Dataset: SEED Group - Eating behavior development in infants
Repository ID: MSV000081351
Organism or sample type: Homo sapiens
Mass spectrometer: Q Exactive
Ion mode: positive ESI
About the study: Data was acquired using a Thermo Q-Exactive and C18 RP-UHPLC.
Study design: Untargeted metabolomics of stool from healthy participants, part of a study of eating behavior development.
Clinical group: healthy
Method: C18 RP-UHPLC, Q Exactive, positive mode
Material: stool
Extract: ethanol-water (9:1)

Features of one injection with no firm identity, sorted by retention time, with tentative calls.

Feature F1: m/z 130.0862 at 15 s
84.0445 48 C4H6NO+ (loss of C2H6O)
84.0809 100 C5H10N+ (loss of CH2O2)
85.0842 3
97.0076 4
130.0863 46 C6H12NO2+ (precursor)
Tentatively Pipecolic acid, O=C(O)C1CCCCN1 (C6H11NO2, [M+H]+). Class: Carboxylic acids and derivatives.
Possible structures for C6H11NO2 [M+H]+ (probability): Pipecolic acid, O=C(O)C1CCCCN1, p=0.70 | none of these, p=0.30

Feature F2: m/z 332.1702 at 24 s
75.0443 8 C3H7O2+
85.0285 5 C4H5O2+
86.0965 9 C5H12N+
91.0389 3
119.0493 5 C8H7O+
123.0441 11 C7H7O2+
132.1020 4
136.0758 62 C8H10NO+
147.0433 8 C9H7O2+
149.0598 3
151.0614 3
165.0547 78 C9H9O3+
166.0582 4
168.0633 2
172.0820 3
182.0813 100 C9H12NO3+
183.0849 4
191.0766 6
200.0767 4
218.0875 9
219.0893 3
226.0926 3
233.0871 3
285.1655 4
303.1760 17
304.1780 8
305.1740 2
310.1167 4
Tentative composition C15H26NO7+.

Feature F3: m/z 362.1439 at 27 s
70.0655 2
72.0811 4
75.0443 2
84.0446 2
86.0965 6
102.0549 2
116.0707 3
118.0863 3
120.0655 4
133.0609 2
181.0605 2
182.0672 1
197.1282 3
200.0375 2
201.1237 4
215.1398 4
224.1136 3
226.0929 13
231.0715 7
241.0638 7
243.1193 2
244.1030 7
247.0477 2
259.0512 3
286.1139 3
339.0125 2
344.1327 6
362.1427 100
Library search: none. No confident formula. Neutral losses: H2O to 344.1327. Low-mass fragments fit 120.0655 C4H10NO3+, 118.0863 C5H12NO2+, 116.0707 C5H10NO2+, 102.0549 C4H8NO2+, 86.0965 C5H12N+, 84.0446 C4H6NO+, 75.0443 C3H7O2+, 72.0811 C4H10N+, 70.0655 C4H8N+. Often a marker: 86.0965 (leucine or isoleucine immonium), 84.0446 (glutamate or glutamine fragment); isomers are possible.

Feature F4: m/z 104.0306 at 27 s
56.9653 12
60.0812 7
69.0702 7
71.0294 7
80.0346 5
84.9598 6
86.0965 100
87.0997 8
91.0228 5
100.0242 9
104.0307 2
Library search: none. No confident formula.

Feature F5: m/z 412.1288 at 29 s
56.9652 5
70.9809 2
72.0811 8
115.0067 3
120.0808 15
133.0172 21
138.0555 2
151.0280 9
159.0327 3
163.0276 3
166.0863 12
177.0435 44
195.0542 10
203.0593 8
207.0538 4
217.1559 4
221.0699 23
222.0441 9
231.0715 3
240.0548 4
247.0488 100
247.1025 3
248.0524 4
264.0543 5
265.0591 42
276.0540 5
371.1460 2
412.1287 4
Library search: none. Candidate ion formulas, none certain: C20H24NNaO5P+ (score 0.31, explains 95%). Low-mass fragments fit 120.0808 C8H10N+, 72.0811 C4H10N+. Often a marker: 120.0808 (phenylalanine immonium); isomers are possible.

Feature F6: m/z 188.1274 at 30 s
56.9653 9
58.0656 6 C3H8N+
59.0496 9 C3H7O+
70.0654 8 C4H8N+
72.0811 84 C4H10N+
73.0524 11
75.0555 20
84.0445 22 C4H6NO+
84.9598 10
85.0285 7 C4H5O2+
86.0601 9 C4H8NO+
86.0965 100 C5H12N+
88.0394 23 C3H6NO2+
100.0757 71 C5H10NO+ (loss of C4H8O2)
105.0033 8
114.0913 14 C6H12NO+ (loss of C3H6O2)
117.1023 11
126.0438 9
126.0549 16 C6H8NO2+ (loss of C3H10O)
129.1022 9
132.0656 9 C5H10NO3+ (loss of C4H8)
132.1019 44 C6H14NO2+ (loss of C3H4O)
142.1227 57 C8H16NO+ (loss of CH2O2)
143.1179 63
144.1019 7 C7H14NO2+ (loss of C2H4O)
171.1132 10
171.1492 51
188.1284 7 C9H18NO3+ (precursor)
Tentative composition C9H18NO3+.

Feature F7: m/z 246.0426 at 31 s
56.9653 12
70.0654 16 C4H8N+
72.0811 11
84.0809 14 C5H10N+
86.0965 31
87.0554 14
104.0529 12
114.0551 14 C5H8NO2+
116.0706 25 C5H10NO2+
124.0393 14 C6H6NO2+
128.0164 12 C5H6NOS+
132.1019 13
133.0172 13
141.1022 24
142.0499 23 C6H8NO3+
143.1178 12
154.0322 35 C7H8NOS+ (loss of C2H4O4)
158.0271 19 C6H8NO2S+ (loss of C3H4O3)
166.0863 32 C9H12NO2+ (loss of SO3)
177.0435 15
182.0271 92 C8H8NO2S+ (loss of CH2O2 + H2O)
187.1075 22
200.0376 100 C8H10NO3S+ (loss of CH2O2)
210.0220 52 C9H8NO3S+ (loss of 2 H2O)
212.0917 31
228.0328 40 C9H10NO4S+ (loss of H2O)
229.1178 13
246.0432 38 C9H12NO5S+ (precursor)
C9H12NO5S+; most likely C9H11NO5S as [M+H]+. No structure assigned.

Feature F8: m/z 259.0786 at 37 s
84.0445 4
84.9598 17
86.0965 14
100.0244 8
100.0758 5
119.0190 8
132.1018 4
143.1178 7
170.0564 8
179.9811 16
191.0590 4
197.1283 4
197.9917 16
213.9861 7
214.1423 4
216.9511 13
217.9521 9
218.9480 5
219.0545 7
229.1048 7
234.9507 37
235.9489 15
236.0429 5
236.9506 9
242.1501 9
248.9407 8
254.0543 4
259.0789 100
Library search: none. No confident formula. Low-mass fragments fit 170.0564 C6H8N3O3+, 100.0758 C5H10NO+, 84.0445 C4H6NO+.

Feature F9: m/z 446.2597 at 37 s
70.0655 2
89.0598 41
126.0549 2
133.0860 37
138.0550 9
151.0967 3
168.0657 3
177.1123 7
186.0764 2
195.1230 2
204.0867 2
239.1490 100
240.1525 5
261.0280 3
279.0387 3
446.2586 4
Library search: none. Candidate ion formulas, none certain: C18H40NO11+ (score 0.43, explains 87%). Low-mass fragments fit 138.0550 C7H8NO2+, 89.0598 C4H9O2+. Often a marker: 89.0598 (polyethylene glycol unit); isomers are possible.

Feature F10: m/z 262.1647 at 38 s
56.0500 3
70.0655 3
84.0445 14 C4H6NO+
84.0810 2
84.9599 4
86.0966 25 C5H12N+
87.0999 3
100.0757 4
102.0550 12 C4H8NO2+
112.1121 23 C7H14N+
129.0660 5
130.1227 7 C7H16NO+
132.1020 15 C6H14NO2+
133.1056 4
158.1178 100 C8H16NO2+
159.1213 4
173.0785 3
197.1286 26
198.1321 7
215.9843 5
217.0923 3
221.0334 3
229.0686 9
230.0716 4
243.1335 12
244.1363 4
244.9362 9
262.1643 2 C12H24NO5+ (precursor)
C12H24NO5+; most likely C12H23NO5 as [M+H]+. No structure assigned. Class: Carboxylic acids and derivatives.

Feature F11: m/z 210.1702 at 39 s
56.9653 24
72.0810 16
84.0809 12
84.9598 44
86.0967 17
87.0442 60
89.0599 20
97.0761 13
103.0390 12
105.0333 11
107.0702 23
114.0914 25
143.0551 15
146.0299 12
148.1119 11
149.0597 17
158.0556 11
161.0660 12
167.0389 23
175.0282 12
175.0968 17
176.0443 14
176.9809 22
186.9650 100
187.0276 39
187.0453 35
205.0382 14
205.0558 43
Tentative composition C9H24NO4+. Another ion of the same compound would help confirm this. Much of the strong signal is not assigned to this ion.

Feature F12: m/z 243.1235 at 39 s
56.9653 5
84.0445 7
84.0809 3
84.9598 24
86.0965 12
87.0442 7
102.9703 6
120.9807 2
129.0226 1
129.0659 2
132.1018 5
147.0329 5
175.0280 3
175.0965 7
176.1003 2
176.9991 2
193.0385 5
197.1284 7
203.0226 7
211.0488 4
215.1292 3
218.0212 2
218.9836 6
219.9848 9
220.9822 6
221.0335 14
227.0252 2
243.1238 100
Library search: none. No confident formula. Neutral losses: CO to 215.1292. Low-mass fragments fit 132.1018 C6H14NO2+, 87.0442 C4H7O2+, 86.0965 C5H12N+, 84.0809 C5H10N+, 84.0445 C4H6NO+. Often a marker: 86.0965 (leucine or isoleucine immonium), 84.0445 (glutamate or glutamine fragment); isomers are possible.

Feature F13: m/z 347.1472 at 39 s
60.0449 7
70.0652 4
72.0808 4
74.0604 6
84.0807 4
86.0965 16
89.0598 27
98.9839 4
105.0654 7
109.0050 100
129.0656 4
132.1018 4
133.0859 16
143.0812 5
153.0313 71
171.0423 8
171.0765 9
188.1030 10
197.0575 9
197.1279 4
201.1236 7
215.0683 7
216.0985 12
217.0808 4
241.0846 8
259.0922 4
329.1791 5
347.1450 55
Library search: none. No confident formula. Low-mass fragments fit 171.0765 C7H11N2O3+, 105.0654 C3H9N2O2+, 89.0598 C4H9O2+, 86.0965 C5H12N+, 74.0604 C3H8NO+, 60.0449 C2H6NO+. Often a marker: 89.0598 (polyethylene glycol unit), 86.0965 (leucine or isoleucine immonium); isomers are possible.

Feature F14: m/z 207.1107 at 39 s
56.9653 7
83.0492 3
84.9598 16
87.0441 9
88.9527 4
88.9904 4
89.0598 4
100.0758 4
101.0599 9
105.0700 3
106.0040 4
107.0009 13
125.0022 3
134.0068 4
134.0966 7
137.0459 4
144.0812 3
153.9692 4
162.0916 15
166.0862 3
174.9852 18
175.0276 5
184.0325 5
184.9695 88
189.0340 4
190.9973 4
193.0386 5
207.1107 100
Tentative composition C9H16N2NaO2+. Another ion of the same compound would help confirm this. Much of the strong signal is not assigned to this ion.

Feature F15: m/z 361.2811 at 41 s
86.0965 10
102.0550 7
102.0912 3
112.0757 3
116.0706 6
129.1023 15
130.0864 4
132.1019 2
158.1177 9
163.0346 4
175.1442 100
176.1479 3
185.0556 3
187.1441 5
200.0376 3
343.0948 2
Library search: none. Candidate ion formulas, none certain: C17H37N4O4+ (score 0.26, explains 77%). Low-mass fragments fit 158.1177 C8H16NO2+, 129.1023 C6H13N2O+, 116.0706 C5H10NO2+, 102.0550 C4H8NO2+, 86.0965 C5H12N+.

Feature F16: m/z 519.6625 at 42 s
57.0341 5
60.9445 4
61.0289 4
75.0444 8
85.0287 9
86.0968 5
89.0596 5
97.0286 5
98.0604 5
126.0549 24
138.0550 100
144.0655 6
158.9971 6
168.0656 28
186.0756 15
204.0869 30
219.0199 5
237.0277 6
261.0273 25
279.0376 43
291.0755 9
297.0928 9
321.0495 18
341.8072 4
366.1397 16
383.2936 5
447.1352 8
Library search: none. No confident formula. Low-mass fragments fit 168.0656 C8H10NO3+, 144.0655 C6H10NO3+, 138.0550 C7H8NO2+, 126.0549 C6H8NO2+, 89.0596 C4H9O2+, 86.0968 C5H12N+, 85.0287 C4H5O2+, 75.0444 C3H7O2+.

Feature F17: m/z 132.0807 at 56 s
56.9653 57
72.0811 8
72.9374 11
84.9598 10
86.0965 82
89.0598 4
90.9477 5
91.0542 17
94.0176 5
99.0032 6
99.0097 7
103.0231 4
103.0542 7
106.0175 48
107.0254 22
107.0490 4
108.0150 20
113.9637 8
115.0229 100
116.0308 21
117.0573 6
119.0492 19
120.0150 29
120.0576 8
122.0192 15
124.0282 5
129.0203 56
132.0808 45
Tentative composition C9H10N+. This scan alone may not settle the call. Much of the strong signal is not assigned to this ion.

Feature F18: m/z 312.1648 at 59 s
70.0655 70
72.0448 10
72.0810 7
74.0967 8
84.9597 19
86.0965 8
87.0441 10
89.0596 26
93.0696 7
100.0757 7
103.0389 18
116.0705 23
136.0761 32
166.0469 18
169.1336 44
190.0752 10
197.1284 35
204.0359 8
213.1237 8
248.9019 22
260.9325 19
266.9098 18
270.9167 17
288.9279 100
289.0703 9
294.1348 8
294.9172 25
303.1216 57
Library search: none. No confident formula. Low-mass fragments fit 169.1336 C9H17N2O+, 136.0761 C8H10NO+, 116.0705 C5H10NO2+, 103.0389 C4H7O3+, 100.0757 C5H10NO+, 93.0696 C7H9+, 89.0596 C4H9O2+, 87.0441 C4H7O2+, 86.0965 C5H12N+, 74.0967 C4H12N+, 72.0810 C4H10N+, 72.0448 C3H6NO+, 70.0655 C4H8N+. Often a marker: 136.0761 (tyrosine immonium), 89.0596 (polyethylene glycol unit), 70.0655 (proline immonium); isomers are possible.

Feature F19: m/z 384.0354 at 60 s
74.0063 3
84.0445 40 C4H6NO+
105.9781 20
122.0269 13 C3H8NO2S+
130.0500 31 C5H8NO3+
137.9500 4
142.0498 3
153.9995 14 C3H8NO2S2+
174.0221 100 C6H8NO3S+
181.0610 4 C8H9N2O3+
199.0714 10 C8H11N2O4+
203.9784 23 C6H6NO3S2+
209.9716 7
226.9978 8 C5H11N2O2S3+
231.0435 25 C8H11N2O4S+
237.9662 88 C6H8NO3S3+
254.9926 63 C6H11N2O3S3+
314.8820 10
321.0037 11 C10H13N2O4S3+ (loss of CH5NO2)
332.8932 3
366.0249 4
367.0089 8 C11H15N2O6S3+ (loss of NH3)
384.0360 36 C11H18N3O6S3+ (precursor)
Tentative composition C11H18N3O6S3+.
Possible structures for C11H19N3O7S3 [M+H-H2O]+ (probability): NC(CCC(=O)NC(CSSSCC(N)C(=O)O)C(=O)O)C(=O)O (in silico), p=0.09 | NC(CSSSCC(N)C(=O)NC(CCC(=O)O)C(=O)O)C(=O)O (in silico), p=0.08 | none of these, p=0.83
